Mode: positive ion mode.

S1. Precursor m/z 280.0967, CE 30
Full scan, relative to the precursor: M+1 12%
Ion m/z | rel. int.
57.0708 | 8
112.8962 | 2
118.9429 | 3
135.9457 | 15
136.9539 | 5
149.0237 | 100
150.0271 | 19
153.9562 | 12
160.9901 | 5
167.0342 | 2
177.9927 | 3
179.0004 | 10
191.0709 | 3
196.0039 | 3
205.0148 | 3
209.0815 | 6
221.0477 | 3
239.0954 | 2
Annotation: Ranked ion formulas (unconfirmed): C17H14NO3+, score 0.48. RT = 3497 s

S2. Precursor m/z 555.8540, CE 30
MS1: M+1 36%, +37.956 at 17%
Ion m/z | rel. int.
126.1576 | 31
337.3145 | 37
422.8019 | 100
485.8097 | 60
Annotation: Reads as inorganic or metal-containing ion. RT = 3497 s

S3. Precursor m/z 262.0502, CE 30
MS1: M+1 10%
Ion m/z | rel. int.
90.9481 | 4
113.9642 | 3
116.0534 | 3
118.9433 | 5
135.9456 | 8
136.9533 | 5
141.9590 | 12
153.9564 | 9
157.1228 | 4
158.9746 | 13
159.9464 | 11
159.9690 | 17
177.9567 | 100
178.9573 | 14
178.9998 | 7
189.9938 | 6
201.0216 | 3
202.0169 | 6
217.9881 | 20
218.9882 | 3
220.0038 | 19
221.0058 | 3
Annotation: Likely iron adduct ion: FeC9H18O5+. RT = 3500 s

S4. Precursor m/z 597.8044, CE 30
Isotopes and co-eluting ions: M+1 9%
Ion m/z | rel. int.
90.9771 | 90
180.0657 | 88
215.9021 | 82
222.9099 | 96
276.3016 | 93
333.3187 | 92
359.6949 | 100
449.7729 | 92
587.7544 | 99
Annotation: Reads as inorganic or metal-containing ion. RT = 3503 s

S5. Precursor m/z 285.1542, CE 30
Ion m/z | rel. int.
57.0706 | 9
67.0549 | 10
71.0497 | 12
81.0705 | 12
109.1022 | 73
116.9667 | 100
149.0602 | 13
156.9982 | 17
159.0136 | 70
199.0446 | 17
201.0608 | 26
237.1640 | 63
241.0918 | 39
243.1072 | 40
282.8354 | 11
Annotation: Mass differences fit C3H6 to 243.1072. The spectrum may be mixed. RT = 3504 s

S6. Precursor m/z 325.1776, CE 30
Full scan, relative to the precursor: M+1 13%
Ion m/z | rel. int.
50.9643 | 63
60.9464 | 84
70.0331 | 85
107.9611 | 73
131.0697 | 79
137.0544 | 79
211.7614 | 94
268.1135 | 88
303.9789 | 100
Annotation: Composition C16H30KO4+; not identified further. This ion alone may not settle the call. Much of the strong signal is not assigned to this ion. RT = 3505 s

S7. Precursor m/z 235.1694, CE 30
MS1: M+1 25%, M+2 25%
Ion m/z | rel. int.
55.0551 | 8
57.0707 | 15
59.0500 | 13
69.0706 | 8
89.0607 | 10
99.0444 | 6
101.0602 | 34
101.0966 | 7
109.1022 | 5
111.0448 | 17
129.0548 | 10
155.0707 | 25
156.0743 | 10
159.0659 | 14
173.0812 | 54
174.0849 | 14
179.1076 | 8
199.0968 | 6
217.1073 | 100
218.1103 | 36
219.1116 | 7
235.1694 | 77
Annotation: Composition C15H23O2+; not identified further. This ion alone may not settle the call. Much of the strong signal is not assigned to this ion. RT = 3513 s

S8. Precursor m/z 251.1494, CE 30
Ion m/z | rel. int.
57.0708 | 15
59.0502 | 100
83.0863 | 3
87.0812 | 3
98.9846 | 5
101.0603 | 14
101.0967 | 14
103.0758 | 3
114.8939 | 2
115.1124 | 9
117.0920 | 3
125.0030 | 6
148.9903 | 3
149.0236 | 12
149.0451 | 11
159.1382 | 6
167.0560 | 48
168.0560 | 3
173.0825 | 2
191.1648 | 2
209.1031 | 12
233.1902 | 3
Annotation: Unassigned. The spectrum may be mixed. RT = 3518 s

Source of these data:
Organism listed for the study: Reticulitermes speratus
Mass spectrometer: Q Exactive
Run details: isolate: KF_MT548; organism: Reticulitermes speratus; tissue: King food
Repository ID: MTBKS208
